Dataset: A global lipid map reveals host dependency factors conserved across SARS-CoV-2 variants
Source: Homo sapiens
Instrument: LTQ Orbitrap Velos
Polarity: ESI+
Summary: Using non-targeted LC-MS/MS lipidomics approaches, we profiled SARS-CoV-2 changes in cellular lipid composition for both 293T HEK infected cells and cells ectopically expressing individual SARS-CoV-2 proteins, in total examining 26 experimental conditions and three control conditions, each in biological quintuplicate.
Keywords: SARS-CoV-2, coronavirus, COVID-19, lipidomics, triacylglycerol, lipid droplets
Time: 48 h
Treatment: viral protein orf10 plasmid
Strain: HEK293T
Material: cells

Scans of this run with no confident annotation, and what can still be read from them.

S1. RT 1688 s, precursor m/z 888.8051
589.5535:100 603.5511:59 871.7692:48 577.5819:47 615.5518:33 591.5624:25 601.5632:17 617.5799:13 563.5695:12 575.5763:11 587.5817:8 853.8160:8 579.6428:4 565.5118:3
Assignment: Ion formula probably C56H106NO6+.

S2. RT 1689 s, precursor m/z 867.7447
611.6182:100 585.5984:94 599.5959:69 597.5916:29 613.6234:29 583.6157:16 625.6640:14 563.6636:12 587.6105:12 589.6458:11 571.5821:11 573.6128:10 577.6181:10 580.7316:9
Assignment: Ion formula C54H100NaO6+; adduct and structure open. This scan alone may not settle the call.

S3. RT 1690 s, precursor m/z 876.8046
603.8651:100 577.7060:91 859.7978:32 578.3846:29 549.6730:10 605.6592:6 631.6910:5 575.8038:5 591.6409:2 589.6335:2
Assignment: Ion formula probably C55H106NO6+. This scan alone may not settle the call.

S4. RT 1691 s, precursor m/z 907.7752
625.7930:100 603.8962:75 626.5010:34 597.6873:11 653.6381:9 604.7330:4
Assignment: Ion formula C57H104NaO6+; adduct and structure open. This scan alone may not settle the call. Much of the strong signal is not assigned to this ion.

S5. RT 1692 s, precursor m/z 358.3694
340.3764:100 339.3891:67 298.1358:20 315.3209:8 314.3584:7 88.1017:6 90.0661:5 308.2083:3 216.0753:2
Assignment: Ion formula probably C22H48NO2+.

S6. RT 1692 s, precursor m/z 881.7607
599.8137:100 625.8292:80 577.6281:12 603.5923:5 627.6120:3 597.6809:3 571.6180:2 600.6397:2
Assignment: Ion formula C55H102NaO6+; adduct and structure open. This scan alone may not settle the call. Much of the strong signal is not assigned to this ion.

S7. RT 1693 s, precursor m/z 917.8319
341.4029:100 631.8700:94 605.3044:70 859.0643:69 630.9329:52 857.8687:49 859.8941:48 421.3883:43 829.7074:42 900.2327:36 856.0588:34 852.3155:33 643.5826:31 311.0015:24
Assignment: Ion formula probably C57H109N2O6+. Another ion of the same compound would help confirm this.

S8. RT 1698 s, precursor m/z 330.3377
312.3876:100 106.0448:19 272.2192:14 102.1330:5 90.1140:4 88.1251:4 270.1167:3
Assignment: Ion formula probably C20H44NO2+. Much of the strong signal is not assigned to this ion.

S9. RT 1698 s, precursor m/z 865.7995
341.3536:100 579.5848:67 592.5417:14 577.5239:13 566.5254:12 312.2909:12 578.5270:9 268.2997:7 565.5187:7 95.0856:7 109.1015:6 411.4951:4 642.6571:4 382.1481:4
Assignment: Ion formula probably C53H105N2O6+. This scan alone may not settle the call. Confidence 0.77.

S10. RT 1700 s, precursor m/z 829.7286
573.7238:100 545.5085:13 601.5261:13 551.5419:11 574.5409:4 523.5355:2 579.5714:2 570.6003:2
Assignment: Ion formula C51H98NaO6+; adduct and structure open. This scan alone may not settle the call.

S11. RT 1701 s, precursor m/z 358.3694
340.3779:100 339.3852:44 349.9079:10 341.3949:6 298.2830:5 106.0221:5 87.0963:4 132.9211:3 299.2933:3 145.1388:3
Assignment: Ion formula probably C22H48NO2+.

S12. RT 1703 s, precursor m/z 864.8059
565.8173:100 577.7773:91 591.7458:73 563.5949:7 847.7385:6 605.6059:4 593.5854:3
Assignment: Ion formula C54H106NO6+; adduct and structure open. This scan alone may not settle the call.

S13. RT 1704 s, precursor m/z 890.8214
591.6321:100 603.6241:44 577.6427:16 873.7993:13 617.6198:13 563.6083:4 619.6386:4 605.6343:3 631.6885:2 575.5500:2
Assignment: Ion formula C56H108NO6+; adduct and structure open. Class: Glycerolipids. This scan alone may not settle the call. Confidence 0.98.

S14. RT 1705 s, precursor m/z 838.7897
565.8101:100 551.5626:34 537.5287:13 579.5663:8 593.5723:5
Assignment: Ion formula probably C52H104NO6+. Much of the strong signal is not assigned to this ion.

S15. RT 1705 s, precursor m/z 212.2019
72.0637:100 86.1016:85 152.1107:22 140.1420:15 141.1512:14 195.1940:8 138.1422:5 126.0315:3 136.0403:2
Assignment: Ion formula probably C13H26NO+. This scan alone may not settle the call. Much of the strong signal is not assigned to this ion.

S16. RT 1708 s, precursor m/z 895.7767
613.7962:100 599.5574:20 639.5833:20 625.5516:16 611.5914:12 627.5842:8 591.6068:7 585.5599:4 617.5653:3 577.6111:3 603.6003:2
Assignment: Ion formula C56H104NaO6+; adduct and structure open. This scan alone may not settle the call.

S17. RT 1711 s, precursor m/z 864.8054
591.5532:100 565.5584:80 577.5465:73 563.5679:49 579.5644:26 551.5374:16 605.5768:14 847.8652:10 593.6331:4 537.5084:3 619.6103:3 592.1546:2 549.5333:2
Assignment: Ion formula C54H106NO6+; adduct and structure open. Class: Glycerolipids. This scan alone may not settle the call. Confidence 0.97.

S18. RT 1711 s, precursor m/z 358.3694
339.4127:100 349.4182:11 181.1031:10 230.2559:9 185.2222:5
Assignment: Ion formula C22H48NO2+; adduct and structure open. Much of the strong signal is not assigned to this ion.

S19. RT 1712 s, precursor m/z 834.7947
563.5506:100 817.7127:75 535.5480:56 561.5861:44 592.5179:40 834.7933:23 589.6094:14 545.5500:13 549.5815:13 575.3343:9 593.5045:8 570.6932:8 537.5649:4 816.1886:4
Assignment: Ion formula probably C53H104NO5+.

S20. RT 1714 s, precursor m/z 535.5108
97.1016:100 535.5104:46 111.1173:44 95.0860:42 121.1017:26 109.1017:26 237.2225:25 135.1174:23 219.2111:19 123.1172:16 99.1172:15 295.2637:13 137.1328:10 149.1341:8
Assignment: Ion formula probably C35H67O3+. Confidence 0.58.

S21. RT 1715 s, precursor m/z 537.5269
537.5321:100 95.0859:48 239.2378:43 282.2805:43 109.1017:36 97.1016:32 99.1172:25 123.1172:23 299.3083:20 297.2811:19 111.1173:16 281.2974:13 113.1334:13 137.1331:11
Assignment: Low-mass fragments fit 109.1017 C8H13+, 97.1016 C7H13+, 95.0859 C7H11+. No formula scored well. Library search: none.

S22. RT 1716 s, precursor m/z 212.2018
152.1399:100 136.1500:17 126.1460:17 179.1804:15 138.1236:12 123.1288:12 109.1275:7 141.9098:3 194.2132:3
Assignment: Ion formula probably C13H26NO+. Much of the strong signal is not assigned to this ion.

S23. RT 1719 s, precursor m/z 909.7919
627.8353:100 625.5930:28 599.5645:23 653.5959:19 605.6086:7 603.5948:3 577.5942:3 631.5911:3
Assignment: Ion formula C57H106NaO6+; adduct and structure open. This scan alone may not settle the call.

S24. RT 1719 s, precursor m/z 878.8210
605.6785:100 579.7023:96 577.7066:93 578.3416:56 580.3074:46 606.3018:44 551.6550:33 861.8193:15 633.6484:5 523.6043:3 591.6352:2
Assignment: Ion formula probably C55H108NO6+.

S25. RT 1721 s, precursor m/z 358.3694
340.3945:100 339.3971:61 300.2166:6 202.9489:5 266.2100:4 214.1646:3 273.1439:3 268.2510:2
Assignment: Ion formula probably C22H48NO2+. Much of the strong signal is not assigned to this ion.

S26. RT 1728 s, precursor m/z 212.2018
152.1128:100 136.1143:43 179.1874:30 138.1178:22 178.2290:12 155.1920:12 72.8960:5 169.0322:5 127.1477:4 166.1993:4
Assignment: Ion formula probably C13H26NO+. Much of the strong signal is not assigned to this ion.

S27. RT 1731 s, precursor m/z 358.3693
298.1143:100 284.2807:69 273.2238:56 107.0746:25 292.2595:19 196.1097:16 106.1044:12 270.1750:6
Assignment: Ion formula probably C22H48NO2+. Much of the strong signal is not assigned to this ion.

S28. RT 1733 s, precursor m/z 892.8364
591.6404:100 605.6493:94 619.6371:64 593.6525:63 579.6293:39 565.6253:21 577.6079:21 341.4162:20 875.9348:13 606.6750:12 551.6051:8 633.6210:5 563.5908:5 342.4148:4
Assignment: Ion formula probably C56H110NO6+.

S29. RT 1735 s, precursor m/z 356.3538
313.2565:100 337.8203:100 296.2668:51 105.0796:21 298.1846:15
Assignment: Ion formula C22H46NO2+; adduct and structure open. Much of the strong signal is not assigned to this ion.
